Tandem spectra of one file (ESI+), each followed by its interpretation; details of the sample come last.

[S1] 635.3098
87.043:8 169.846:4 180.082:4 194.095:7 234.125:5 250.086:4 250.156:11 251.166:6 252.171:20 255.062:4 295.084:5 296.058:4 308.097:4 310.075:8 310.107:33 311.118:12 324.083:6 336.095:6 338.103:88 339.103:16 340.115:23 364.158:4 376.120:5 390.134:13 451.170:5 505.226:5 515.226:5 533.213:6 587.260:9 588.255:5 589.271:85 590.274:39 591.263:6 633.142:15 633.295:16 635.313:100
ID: Losses from the precursor: C2H6O to 589.271. By mass alone: 87.043 C4H7O2+. It comes off at 672 s.

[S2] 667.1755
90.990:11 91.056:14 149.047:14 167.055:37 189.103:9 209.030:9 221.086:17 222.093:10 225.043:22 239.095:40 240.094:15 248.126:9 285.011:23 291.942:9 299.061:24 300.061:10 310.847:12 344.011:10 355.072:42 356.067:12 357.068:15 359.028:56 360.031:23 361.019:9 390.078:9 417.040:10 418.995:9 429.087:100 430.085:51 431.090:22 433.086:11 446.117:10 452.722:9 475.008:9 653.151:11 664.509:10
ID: Reads as siloxane background ion. (p = 0.95). It comes off at 715 s.

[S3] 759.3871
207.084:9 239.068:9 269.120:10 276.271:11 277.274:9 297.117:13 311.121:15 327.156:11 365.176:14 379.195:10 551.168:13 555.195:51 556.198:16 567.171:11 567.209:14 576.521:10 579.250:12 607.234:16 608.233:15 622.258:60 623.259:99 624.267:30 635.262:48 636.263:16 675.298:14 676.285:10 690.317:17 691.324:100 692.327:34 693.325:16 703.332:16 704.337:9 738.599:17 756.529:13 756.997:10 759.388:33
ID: Losses from the precursor: C5H8 to 691.324. Fragment formulas: 691.324 C43H47O8+, 623.259 C38H39O8+. Likely formula C48H54O8 ([M+H]+, ion C48H55O8+). (p = 0.82). It comes off at 765 s.
Candidates for C48H54O8 [M+H]+, with the chance of each: Marshdimerin, C=CC(C)(C)Oc1c2c(c(Oc3c4c(c(C(C)(C)C=C)c5oc(=O)c(C(C)(C)C=C)cc35)OC(C)(C)C=C4)c3oc(=O)c(C(C)(C)C=C)cc13)OC(C)(C)C=C2 10%; other 90%

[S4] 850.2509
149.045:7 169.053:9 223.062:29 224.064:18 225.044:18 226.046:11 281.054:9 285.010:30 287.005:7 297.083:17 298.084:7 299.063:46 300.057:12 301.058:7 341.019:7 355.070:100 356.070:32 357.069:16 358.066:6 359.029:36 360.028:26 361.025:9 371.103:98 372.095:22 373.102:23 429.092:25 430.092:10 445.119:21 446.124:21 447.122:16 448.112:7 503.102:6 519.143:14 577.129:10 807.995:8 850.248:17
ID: Reads as siloxane background ion. (p = 0.95). It comes off at 793 s.

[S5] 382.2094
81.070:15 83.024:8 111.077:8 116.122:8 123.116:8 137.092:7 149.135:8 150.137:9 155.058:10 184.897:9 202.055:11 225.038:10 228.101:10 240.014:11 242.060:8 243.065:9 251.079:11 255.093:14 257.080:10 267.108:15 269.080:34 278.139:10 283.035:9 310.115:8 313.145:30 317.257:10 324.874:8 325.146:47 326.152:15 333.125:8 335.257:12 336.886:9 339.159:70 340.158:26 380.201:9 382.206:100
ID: Ion formula probably C24H29O4+. The selected precursor is its M+1 isotope peak. It comes off at 610 s.

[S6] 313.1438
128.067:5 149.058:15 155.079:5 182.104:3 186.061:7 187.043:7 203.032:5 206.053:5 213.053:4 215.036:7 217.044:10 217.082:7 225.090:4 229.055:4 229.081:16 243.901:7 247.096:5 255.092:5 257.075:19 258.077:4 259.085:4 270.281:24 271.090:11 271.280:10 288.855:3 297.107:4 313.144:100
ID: Main product ions: 247.096 C14H15O4+, 225.090 C15H13O2+, 203.032 C11H7O4+. Ion formula probably C19H21O4+. It comes off at 602 s.

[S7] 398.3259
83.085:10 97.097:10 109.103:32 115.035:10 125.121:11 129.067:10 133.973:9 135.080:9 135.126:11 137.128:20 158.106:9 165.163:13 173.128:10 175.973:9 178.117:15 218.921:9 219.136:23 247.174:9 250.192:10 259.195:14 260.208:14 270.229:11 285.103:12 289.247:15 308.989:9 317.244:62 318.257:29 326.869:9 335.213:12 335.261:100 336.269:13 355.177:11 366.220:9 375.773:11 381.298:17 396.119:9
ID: Losses from the precursor: NH3 to 381.298. Main product ions: 381.298 C23H41O4+, 335.261 C21H35O3+, 165.163 C12H21+. Ion formula probably C23H44NO4+. Some main peaks are unassigned, so the spectrum may be mixed. It comes off at 608 s.

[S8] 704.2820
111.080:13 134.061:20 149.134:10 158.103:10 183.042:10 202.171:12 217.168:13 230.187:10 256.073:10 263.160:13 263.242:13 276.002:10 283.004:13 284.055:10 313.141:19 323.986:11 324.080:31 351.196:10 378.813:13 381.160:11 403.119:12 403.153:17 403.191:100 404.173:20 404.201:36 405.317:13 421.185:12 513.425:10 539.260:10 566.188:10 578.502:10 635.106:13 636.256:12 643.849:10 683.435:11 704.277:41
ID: Ion formula probably C40H43NNaO9+. Another ion of the same compound would help confirm this. (p = 0.73). It comes off at 645 s.

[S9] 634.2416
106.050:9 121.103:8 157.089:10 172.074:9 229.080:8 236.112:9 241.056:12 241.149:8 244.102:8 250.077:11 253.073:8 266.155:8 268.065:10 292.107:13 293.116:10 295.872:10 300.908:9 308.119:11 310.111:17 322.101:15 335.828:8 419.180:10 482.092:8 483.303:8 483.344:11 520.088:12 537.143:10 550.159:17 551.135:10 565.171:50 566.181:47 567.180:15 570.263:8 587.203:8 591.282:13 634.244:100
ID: Losses from the precursor: C5H8 to 566.181. By mass alone: 106.050 C3H8NO3+. It comes off at 629 s.

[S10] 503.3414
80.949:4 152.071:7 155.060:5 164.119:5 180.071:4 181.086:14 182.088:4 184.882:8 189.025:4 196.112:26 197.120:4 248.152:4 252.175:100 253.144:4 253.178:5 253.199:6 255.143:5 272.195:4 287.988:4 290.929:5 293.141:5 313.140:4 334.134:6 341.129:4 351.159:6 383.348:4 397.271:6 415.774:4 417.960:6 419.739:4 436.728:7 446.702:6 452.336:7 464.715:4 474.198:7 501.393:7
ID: Ion formula probably C36H43N2+. A better scan would help confirm this. (p = 0.83). It comes off at 711 s.

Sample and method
Sample origin: Citrus sinensis
Mass spectrometer: maXis 4G
Preparation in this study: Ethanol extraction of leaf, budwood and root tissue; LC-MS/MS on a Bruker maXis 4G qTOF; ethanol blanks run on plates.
Genotype: rootstock Swingle
Material: Roots
Extract: ethanol
Strain: Hamlin scion
Health: Survivor
Setting: orchard grove
Disease rating: 1
Project: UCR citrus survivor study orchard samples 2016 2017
